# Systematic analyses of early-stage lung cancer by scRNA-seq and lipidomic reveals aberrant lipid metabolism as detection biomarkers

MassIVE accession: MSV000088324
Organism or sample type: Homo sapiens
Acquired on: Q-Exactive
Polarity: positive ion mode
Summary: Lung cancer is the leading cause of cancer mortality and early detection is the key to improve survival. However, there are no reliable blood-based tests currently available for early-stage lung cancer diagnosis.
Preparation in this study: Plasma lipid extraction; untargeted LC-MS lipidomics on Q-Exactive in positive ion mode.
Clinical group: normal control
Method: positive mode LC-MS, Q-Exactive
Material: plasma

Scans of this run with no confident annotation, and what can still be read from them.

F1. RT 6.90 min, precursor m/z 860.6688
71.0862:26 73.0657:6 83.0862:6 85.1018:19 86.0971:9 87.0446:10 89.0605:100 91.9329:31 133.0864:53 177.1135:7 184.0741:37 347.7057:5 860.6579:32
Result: Fragments with one fitting formula: 89.0605 C4H9O2+, 87.0446 C4H7O2+, 86.0971 C5H12N+, 85.1018 C6H13+, 83.0862 C6H11+, 71.0862 C5H11+. Often a marker: 89.0605 (polyethylene glycol unit); isomers are possible. No formula scored well. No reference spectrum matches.

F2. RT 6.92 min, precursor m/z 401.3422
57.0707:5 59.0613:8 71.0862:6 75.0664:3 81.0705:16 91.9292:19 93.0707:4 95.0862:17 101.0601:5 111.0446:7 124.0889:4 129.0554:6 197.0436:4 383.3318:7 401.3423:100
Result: Ion formula C27H45O2+; adduct and structure open. Confidence 1.00.
Fragment ions: 57.0707: C4H9+ | 71.0862: C5H11+ | 81.0705: C6H9+ | 93.0707: C7H9+ | 95.0862: C7H11+ | 101.0601: C5H9O2+ | 111.0446: C6H7O2+ | 383.3318: C27H43O+ | 401.3423: precursor

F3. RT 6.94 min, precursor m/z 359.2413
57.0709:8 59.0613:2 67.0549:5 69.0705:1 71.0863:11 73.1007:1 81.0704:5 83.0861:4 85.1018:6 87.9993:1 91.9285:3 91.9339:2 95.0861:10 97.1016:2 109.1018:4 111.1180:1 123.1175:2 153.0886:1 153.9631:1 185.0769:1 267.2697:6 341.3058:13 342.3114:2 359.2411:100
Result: Likely formula C17H36O6 ([M+Na]+, ion C17H36NaO6+). Another ion of the same compound would help confirm this. Confidence 0.88.
Fragment ions: 57.0709: C4H9+ | 67.0549: C5H7+ | 69.0705: C5H9+ | 71.0863: C5H11+ | 73.1007: C5H13+ | 81.0704: C6H9+ | 83.0861: C6H11+ | 85.1018: C6H13+ | 95.0861: C7H11+ | 97.1016: C7H13+ | 109.1018: C8H13+ | 111.1180: C8H15+ | 123.1175: C9H15+ | 153.0886: C7H14NaO2+ | 359.2411: precursor

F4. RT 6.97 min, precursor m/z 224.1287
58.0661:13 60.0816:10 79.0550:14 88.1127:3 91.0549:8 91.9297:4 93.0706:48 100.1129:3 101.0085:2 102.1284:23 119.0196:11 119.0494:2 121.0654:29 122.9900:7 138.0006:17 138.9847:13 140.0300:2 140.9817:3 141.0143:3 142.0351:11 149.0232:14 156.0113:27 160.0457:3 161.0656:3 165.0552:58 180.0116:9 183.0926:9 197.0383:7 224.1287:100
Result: Ion formula probably C12H18NO3+. Confidence 0.72.
Fragment ions: 58.0661: C3H8N+ | 60.0816: C3H10N+ | 79.0550: C6H7+ | 88.1127: C5H14N+ | 91.0549: C7H7+ | 93.0706: C7H9+ | 100.1129: C6H14N+ | 119.0494: C8H7O+ | 121.0654: C8H9O+ | 165.0552: C9H9O3+ | 224.1287: precursor

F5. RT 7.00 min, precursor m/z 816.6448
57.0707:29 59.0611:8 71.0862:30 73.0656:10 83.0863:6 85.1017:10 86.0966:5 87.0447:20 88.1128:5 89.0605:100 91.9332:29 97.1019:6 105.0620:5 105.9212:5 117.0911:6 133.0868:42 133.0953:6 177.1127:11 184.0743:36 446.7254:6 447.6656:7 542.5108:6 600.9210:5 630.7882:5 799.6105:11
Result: Fragments with one fitting formula: 97.1019 C7H13+, 89.0605 C4H9O2+, 88.1128 C5H14N+, 87.0447 C4H7O2+, 86.0966 C5H12N+, 85.1017 C6H13+, 83.0863 C6H11+, 71.0862 C5H11+, 59.0611 C2H7N2+, 57.0707 C4H9+. Often a marker: 89.0605 (polyethylene glycol unit); isomers are possible. No formula scored well. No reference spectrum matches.

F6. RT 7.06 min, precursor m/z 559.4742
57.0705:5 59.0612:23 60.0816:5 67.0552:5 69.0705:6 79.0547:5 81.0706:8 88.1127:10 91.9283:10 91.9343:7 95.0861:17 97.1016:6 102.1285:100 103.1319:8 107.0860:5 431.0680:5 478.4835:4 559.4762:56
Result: Ion formula probably C36H63O4+. Another ion of the same compound would help confirm this. Much of the strong signal is not assigned to this ion.

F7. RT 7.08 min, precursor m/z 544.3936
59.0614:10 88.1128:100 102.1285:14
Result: Fragments with one fitting formula: 102.1285 C6H16N+, 88.1128 C5H14N+, 59.0614 C2H7N2+. No formula scored well. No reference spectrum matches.

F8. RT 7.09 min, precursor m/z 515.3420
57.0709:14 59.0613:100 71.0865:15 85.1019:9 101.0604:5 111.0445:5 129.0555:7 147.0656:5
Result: Fragments with one fitting formula: 85.1019 C6H13+, 71.0865 C5H11+, 59.0613 C2H7N2+, 57.0709 C4H9+. No formula scored well. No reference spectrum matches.

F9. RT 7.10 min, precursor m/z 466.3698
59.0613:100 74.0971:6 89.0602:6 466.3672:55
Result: Fragments with one fitting formula: 89.0602 C4H9O2+, 74.0971 C4H12N+, 59.0613 C2H7N2+. No formula scored well. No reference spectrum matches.

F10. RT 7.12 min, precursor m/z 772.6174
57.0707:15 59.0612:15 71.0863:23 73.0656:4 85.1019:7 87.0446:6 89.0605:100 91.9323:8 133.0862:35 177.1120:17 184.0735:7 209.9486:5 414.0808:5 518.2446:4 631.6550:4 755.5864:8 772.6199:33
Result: [M+NH4]+ of C40H82O12; a weak lead is CCCCCCCCCCCCCCCCCCOCCOCCOCCOCCOCCOCCOCCOCCOCCOCCOCCO or something close to it. Class: Organooxygen compounds. Confidence 0.56.
Fragment ions: 57.0707: C4H9+ | 71.0863: C5H11+ | 73.0656: C4H9O+ | 85.1019: C6H13+ | 87.0446: C4H7O2+ | 89.0605: C4H9O2+ | 133.0862: C6H13O3+ | 177.1120: C8H17O4+ | 772.6199: precursor
Candidates for C40H82O12 [M+NH4]+, with the chance of each: CCCCCCCCCCCCCCCCCCOCCOCCOCCOCCOCCOCCOCCOCCOCCOCCOCCO: 56% | something else: 44%

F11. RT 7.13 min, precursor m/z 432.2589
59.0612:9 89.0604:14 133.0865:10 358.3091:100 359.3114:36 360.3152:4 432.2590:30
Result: Fragments with one fitting formula: 89.0604 C4H9O2+, 59.0612 C2H7N2+. No formula scored well. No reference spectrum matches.

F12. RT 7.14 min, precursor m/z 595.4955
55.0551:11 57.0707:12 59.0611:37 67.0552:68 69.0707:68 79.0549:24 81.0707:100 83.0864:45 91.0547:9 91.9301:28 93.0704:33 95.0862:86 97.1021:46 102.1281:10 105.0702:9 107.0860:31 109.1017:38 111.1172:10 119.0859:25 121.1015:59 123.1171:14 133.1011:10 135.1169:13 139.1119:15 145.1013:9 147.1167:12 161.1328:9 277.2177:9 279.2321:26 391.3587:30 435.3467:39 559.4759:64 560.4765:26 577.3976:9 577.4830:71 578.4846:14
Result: Likely formula C36H66O6 ([M+H]+, ion C36H67O6+). Confidence 0.87.
Fragment ions: 55.0551: C4H7+ | 57.0707: C4H9+ | 67.0552: C5H7+ | 69.0707: C5H9+ | 79.0549: C6H7+ | 81.0707: C6H9+ | 83.0864: C6H11+ | 91.0547: C7H7+ | 93.0704: C7H9+ | 95.0862: C7H11+ | 97.1021: C7H13+ | 105.0702: C8H9+ | 107.0860: C8H11+ | 109.1017: C8H13+ | 111.1172: C8H15+ | 119.0859: C9H11+ | 121.1015: C9H13+ | 123.1171: C9H15+ | 133.1011: C10H13+ | 135.1169: C10H15+ | 139.1119: C9H15O+ | 145.1013: C11H13+ | 147.1167: C11H15+ | 161.1328: C12H17+ | 277.2177: C18H29O2+ | 279.2321: C18H31O2+ | 391.3587: C26H47O2+ | 435.3467: C27H47O4+ | 559.4759: C36H63O4+ | 577.4830: C36H65O5+

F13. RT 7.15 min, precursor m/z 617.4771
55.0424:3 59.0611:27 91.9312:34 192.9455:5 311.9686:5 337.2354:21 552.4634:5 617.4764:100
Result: Ion formula probably C36H66NaO6+. A better scan would help confirm this.

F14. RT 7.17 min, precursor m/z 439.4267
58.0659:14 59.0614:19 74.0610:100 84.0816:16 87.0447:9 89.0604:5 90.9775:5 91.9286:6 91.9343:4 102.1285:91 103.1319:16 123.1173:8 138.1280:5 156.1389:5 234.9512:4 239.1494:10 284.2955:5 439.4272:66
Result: [M+H]+ of C27H54N2O2; a weak lead is CCCCCCCCCCCCCCCCCC(=O)NC1CC(C)(C)N(O)C(C)(C)C1 or something close to it. Confidence 0.56.
Fragment ions: 58.0659: C3H8N+ | 59.0614: C2H7N2+ | 74.0610: C3H8NO+ | 84.0816: C5H10N+ | 87.0447: C4H7O2+ | 102.1285: C6H16N+ | 123.1173: C9H15+ | 138.1280: C9H16N+ | 156.1389: C9H18NO+ | 284.2955: C18H38NO+ | 439.4272: precursor
Candidates for C27H54N2O2 [M+H]+, with the chance of each: CCCCCCCCCCCCCCCCCC(=O)NC1CC(C)(C)N(O)C(C)(C)C1: 56% | something else: 44%

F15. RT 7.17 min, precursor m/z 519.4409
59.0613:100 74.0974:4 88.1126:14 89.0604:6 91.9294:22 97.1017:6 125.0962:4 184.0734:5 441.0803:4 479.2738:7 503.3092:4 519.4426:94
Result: Ion formula C31H60NaO4+; adduct and structure open. Another ion of the same compound would help confirm this. Much of the strong signal is not assigned to this ion.
